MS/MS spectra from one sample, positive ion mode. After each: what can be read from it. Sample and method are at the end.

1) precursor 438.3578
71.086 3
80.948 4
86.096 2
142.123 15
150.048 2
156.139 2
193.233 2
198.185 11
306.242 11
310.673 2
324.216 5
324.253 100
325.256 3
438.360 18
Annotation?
Ion formula probably C26H48NO4+. Estimated probability 0.76. Retention time: 3.8 min.
Peaks: m/z 142.123 C8H16NO+ | m/z 198.185 C12H24NO+ | m/z 306.242 C19H32NO2+ | m/z 324.216 C18H30NO4+ | m/z 324.253 C19H34NO3+ | m/z 438.360 precursor

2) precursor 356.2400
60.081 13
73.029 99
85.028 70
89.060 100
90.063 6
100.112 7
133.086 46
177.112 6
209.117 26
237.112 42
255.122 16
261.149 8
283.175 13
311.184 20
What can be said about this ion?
By mass alone: 133.086 C6H13O3+, 100.112 C6H14N+, 89.060 C4H9O2+, 85.028 C4H5O2+, 73.029 C3H5O2+, 60.081 C3H10N+. Formula: undetermined. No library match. Retention time: 3.6 min.

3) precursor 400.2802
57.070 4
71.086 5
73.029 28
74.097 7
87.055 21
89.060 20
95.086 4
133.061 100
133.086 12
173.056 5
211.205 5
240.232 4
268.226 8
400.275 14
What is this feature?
[M+H]+ of C20H37N3O5; a weak lead is CCCCCCCCCCCCCC(=O)NCC(=O)NC(CC(N)=O)C(=O)O or something close to it. Likely class: Carboxylic acids and derivatives. Estimated probability 0.65. Retention time: 4.0 min.
Candidates for C20H37N3O5 [M+H]+, with the chance of each: 0.65 CCCCCCCCCCCCCC(=O)NCC(=O)NC(CC(N)=O)C(=O)O | 0.35 none of these
Peaks: m/z 57.070 C4H9+ | m/z 71.086 C5H11+ | m/z 73.029 C3H5O2+ | m/z 74.097 C4H12N+ | m/z 87.055 C3H7N2O+ | m/z 95.086 C7H11+ | m/z 133.061 C4H9N2O3+ | m/z 173.056 C6H9N2O4+ | m/z 211.205 C14H27O+ | m/z 240.232 C15H30NO+ | m/z 268.226 C16H30NO2+

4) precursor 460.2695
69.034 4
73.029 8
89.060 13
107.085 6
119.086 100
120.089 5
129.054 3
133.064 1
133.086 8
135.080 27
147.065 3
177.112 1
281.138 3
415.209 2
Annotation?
Ion formula probably C26H38NO6+. This ion alone may not settle the call. Estimated probability 0.71. Retention time: 3.7 min.
Peaks: m/z 73.029 C3H5O2+ | m/z 107.085 C8H11+ | m/z 119.086 C9H11+ | m/z 135.080 C9H11O+

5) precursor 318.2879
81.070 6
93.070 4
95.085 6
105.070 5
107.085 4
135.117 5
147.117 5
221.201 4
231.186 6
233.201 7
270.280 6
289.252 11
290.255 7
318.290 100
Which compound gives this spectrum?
By mass alone: 107.085 C8H11+, 105.070 C8H9+, 95.085 C7H11+, 93.070 C7H9+, 81.070 C6H9+. Formula: undetermined. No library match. Retention time: 3.9 min.

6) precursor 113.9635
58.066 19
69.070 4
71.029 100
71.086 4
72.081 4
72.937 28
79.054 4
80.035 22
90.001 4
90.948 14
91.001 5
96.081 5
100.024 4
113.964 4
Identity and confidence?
Formula: undetermined. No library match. Retention time: 3.8 min.

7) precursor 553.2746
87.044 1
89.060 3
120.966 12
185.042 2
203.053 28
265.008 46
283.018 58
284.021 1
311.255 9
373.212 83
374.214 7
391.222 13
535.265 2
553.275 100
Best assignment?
Precursor loses C6H10O5 to 391.222, C6H12O6 to 373.212. Formula: undetermined. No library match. Retention time: 3.7 min.

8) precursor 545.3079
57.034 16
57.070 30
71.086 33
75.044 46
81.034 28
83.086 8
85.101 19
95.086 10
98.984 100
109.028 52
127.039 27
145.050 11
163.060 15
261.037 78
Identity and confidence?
Tentatively the lipid LPI O-15:0 (C24H49O11P, [M+H]+). Estimated probability 0.78. Retention time: 3.9 min.
Peaks: m/z 57.034 C3H5O+ | m/z 57.070 C4H9+ | m/z 71.086 C5H11+ | m/z 75.044 C3H7O2+ | m/z 81.034 C5H5O+ | m/z 83.086 C6H11+ | m/z 85.101 C6H13+ | m/z 95.086 C7H11+ | m/z 98.984 H4O4P+ | m/z 109.028 C6H5O2+ | m/z 127.039 C6H7O3+ | m/z 145.050 C6H9O4+ | m/z 163.060 C6H11O5+ | m/z 261.037 C6H14O9P+

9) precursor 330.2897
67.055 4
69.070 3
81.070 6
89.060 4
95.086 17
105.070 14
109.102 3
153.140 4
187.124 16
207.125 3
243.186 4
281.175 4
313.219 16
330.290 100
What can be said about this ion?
Ion formula probably C21H36N3+. Estimated probability 0.70. Retention time: 4.0 min.
Peaks: m/z 67.055 C5H7+ | m/z 69.070 C5H9+ | m/z 81.070 C6H9+ | m/z 95.086 C7H11+ | m/z 105.070 C8H9+ | m/z 109.102 C8H13+ | m/z 153.140 C9H17N2+ | m/z 187.124 C12H15N2+ | m/z 243.186 C16H23N2+ (C5H13N lost) | m/z 330.290 precursor

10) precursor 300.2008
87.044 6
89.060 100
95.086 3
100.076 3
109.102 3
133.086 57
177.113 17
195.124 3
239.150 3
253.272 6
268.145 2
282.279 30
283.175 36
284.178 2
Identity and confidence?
[M+NH4]+ of C12H26O7, probably Hexaethylene glycol, OCCOCCOCCOCCOCCOCCO. Estimated probability 0.72. Retention time: 4.0 min.
Candidates for C12H26O7 [M+NH4]+, with the chance of each: 0.72 Hexaethylene glycol, OCCOCCOCCOCCOCCOCCO | 0.28 none of these
Peaks: m/z 87.044 C4H7O2+ | m/z 89.060 C4H9O2+ | m/z 133.086 C6H13O3+ | m/z 283.175 C12H27O7+ (NH3 lost)

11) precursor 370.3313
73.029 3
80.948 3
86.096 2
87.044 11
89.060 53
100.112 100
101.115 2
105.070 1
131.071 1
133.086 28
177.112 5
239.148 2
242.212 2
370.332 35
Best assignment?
Ion formula probably C22H44NO3+. Estimated probability 0.80. Retention time: 3.6 min.
Peaks: m/z 87.044 C4H7O2+ | m/z 100.112 C6H14N+ | m/z 370.332 precursor

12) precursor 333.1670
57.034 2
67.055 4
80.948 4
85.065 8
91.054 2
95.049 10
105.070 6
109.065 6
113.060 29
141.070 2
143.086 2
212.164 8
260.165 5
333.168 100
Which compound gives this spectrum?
Ion formula probably C17H26NaO5+. Estimated probability 0.61. Retention time: 3.6 min.
Peaks: m/z 57.034 C3H5O+ | m/z 67.055 C5H7+ | m/z 85.065 C5H9O+ | m/z 91.054 C7H7+ | m/z 95.049 C6H7O+ | m/z 105.070 C8H9+ | m/z 109.065 C7H9O+ | m/z 113.060 C6H9O2+ | m/z 141.070 C11H9+ | m/z 143.086 C11H11+ | m/z 333.168 precursor

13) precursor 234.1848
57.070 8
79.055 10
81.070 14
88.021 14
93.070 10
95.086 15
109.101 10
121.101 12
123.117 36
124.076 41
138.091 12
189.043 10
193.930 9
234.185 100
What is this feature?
C15H24NO+; most likely C15H23NO as [M+H]+. No structure assigned. Estimated probability 0.78. Retention time: 3.7 min.
Candidates for C15H23NO [M+H]+, with the chance of each: 0.15 CC1CCC2C(CCC3C(C)C(=O)C=CN23)C1 | 0.05 CC1=C2CC3(C)C(C)CCCC3CC2NC1=O | 0.04 CC1CCC2(C)C(C)C3=CC(=O)NC3CC12C | 0.76 none of these
Peaks: m/z 57.070 C4H9+ | m/z 79.055 C6H7+ | m/z 81.070 C6H9+ | m/z 93.070 C7H9+ | m/z 95.086 C7H11+ | m/z 109.101 C8H13+ | m/z 121.101 C9H13+ | m/z 123.117 C9H15+ | m/z 124.076 C7H10NO+ | m/z 138.091 C8H12NO+ (C7H12 lost) | m/z 234.185 precursor

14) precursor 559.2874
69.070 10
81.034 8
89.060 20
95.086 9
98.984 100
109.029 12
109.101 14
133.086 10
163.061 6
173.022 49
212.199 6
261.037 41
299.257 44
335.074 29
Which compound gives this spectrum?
Tentatively the lipid LPI 15:0 (C24H47O12P, [M+H]+). Estimated probability 0.58. Retention time: 3.7 min.
Peaks: m/z 69.070 C5H9+ | m/z 81.034 C5H5O+ | m/z 89.060 C4H9O2+ | m/z 95.086 C7H11+ | m/z 98.984 H4O4P+ | m/z 109.029 C6H5O2+ | m/z 109.101 C8H13+ | m/z 133.086 C6H13O3+ | m/z 173.022 C3H10O6P+ | m/z 261.037 C6H14O9P+ | m/z 299.257 C18H35O3+ | m/z 335.074 C9H20O11P+

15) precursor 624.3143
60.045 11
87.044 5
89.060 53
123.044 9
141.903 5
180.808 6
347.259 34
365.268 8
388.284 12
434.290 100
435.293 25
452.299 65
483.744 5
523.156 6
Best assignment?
By mass alone: 123.044 C7H7O2+, 89.060 C4H9O2+, 87.044 C4H7O2+, 60.045 C2H6NO+. Candidate ion formulas, none certain: C28H51NO12P+ 0.35; C33H47NNaO9+ 0.28. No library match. Retention time: 3.5 min.

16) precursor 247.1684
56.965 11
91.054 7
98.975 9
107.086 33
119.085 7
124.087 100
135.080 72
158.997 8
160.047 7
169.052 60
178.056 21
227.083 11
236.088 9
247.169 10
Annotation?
Composition C16H23O2+; not identified further. This scan alone may not settle the call. Retention time: 3.8 min.

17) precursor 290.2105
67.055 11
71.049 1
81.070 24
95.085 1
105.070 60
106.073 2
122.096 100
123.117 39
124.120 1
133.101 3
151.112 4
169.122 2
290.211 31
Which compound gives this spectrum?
C18H28NO2+; most likely C18H27NO2 as [M+H]+. No structure assigned. Estimated probability 0.85. Retention time: 3.6 min.
Peaks: m/z 67.055 C5H7+ | m/z 81.070 C6H9+ | m/z 105.070 C8H9+ | m/z 122.096 C8H12N+ | m/z 123.117 C9H15+ | m/z 290.211 precursor

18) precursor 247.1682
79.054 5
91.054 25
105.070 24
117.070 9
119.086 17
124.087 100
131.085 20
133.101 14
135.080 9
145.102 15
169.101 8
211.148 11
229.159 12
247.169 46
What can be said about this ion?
Composition C16H23O2+; not identified further. Estimated probability 0.95. Retention time: 3.4 min.
Peaks: m/z 79.054 C6H7+ | m/z 91.054 C7H7+ | m/z 105.070 C8H9+ | m/z 117.070 C9H9+ | m/z 119.086 C9H11+ | m/z 131.085 C10H11+ | m/z 133.101 C10H13+ | m/z 135.080 C9H11O+ | m/z 145.102 C11H13+ | m/z 169.101 C13H13+ (C3H10O2 lost) | m/z 211.148 C16H19+ (2 H2O lost) | m/z 229.159 C16H21O+ (H2O lost) | m/z 247.169 precursor

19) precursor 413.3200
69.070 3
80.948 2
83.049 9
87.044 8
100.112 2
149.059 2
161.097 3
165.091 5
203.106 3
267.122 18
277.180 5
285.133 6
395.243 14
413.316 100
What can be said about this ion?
By mass alone: 100.112 C6H14N+, 87.044 C4H7O2+, 83.049 C5H7O+, 69.070 C5H9+. Formula: undetermined. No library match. Retention time: 3.7 min.

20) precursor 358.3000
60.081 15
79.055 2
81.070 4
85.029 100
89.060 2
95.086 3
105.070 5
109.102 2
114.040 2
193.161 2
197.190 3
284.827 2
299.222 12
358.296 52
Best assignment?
By mass alone: 85.029 C4H5O2+, 60.081 C3H10N+. Formula: undetermined. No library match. Retention time: 3.8 min.

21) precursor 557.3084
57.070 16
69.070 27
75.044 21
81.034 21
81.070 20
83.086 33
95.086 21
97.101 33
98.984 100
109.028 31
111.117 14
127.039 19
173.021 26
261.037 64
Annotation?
By mass alone: 127.039 C6H7O3+, 111.117 C8H15+, 109.028 C6H5O2+, 97.101 C7H13+, 95.086 C7H11+, 83.086 C6H11+, 81.070 C6H9+, 81.034 C5H5O+, 75.044 C3H7O2+, 69.070 C5H9+, 57.070 C4H9+. Candidate ion formulas, none certain: C25H50O11P+ 0.29; C30H46NaO8+ 0.09. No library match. Retention time: 4.0 min.

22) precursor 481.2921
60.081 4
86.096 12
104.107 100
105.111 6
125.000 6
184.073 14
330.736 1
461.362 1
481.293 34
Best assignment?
By mass alone: 104.107 C5H14NO+, 86.096 C5H12N+. Formula: undetermined. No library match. Retention time: 4.1 min.

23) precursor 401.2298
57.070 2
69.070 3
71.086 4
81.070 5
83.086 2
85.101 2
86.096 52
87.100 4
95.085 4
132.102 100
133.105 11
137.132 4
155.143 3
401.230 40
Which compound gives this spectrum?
By mass alone: 132.102 C6H14NO2+, 86.096 C5H12N+, 81.070 C6H9+. Formula: undetermined. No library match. Retention time: 3.6 min.

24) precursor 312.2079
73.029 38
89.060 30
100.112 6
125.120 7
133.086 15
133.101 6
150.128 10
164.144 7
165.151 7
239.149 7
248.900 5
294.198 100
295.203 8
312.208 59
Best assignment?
Precursor loses H2O to 294.198. By mass alone: 164.144 C11H18N+, 150.128 C10H16N+, 133.101 C10H13+, 100.112 C6H14N+, 89.060 C4H9O2+, 73.029 C3H5O2+. Formula: undetermined. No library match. Retention time: 3.5 min.

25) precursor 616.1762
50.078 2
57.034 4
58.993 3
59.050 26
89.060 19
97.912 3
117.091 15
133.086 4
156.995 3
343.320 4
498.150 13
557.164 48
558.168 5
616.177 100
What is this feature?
By mass alone: 133.086 C6H13O3+, 117.091 C6H13O2+, 89.060 C4H9O2+, 59.050 C3H7O+, 57.034 C3H5O+. Formula: undetermined. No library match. Retention time: 3.8 min.

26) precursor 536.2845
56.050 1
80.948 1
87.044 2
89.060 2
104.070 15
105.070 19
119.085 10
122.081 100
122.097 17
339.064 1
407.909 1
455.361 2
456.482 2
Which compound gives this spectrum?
Ion formula probably C28H42NO9+. This ion alone may not settle the call. Estimated probability 0.61. Retention time: 3.9 min.
Peaks: m/z 104.070 C4H10NO2+ | m/z 105.070 C8H9+ | m/z 119.085 C9H11+ | m/z 122.081 C4H12NO3+ | m/z 122.097 C8H12N+

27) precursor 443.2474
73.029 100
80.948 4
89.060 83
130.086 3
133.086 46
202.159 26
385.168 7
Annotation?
C19H39O11+; most likely C19H38O11 as [M+H]+. No structure assigned. Estimated probability 0.75. Retention time: 3.8 min.
Candidates for C19H38O11 [M+H]+, with the chance of each: 0.17 O=COCCOCCOCCOCCOCCOCCOCCOCCOCCO (in silico) | 0.05 O=C(O)CCOCCOCCOCCOCCOCCOCCOCCOCCO | 0.78 none of these
Peaks: m/z 73.029 C3H5O2+ | m/z 89.060 C4H9O2+ | m/z 133.086 C6H13O3+

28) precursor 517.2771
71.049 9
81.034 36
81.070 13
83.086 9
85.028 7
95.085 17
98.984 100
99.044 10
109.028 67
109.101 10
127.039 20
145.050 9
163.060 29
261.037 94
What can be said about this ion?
By mass alone: 127.039 C6H7O3+, 109.101 C8H13+, 109.028 C6H5O2+, 99.044 C5H7O2+, 95.085 C7H11+, 85.028 C4H5O2+, 83.086 C6H11+, 81.070 C6H9+, 81.034 C5H5O+, 71.049 C4H7O+. Candidate ion formulas, none certain: C27H42NaO8+ 0.23. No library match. Retention time: 3.5 min.

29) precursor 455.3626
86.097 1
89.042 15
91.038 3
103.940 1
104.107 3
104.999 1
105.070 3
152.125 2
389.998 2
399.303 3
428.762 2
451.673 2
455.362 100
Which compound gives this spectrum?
By mass alone: 105.070 C8H9+, 104.107 C5H14NO+, 86.097 C5H12N+. Formula: undetermined. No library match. Retention time: 4.1 min.

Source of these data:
Source given for the study: environmental samples
Mass spectrometer: Q Exactive
Preparation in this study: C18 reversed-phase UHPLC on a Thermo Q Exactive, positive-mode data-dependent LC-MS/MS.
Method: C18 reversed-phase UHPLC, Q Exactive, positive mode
Project: EMP 500 Metabolomics
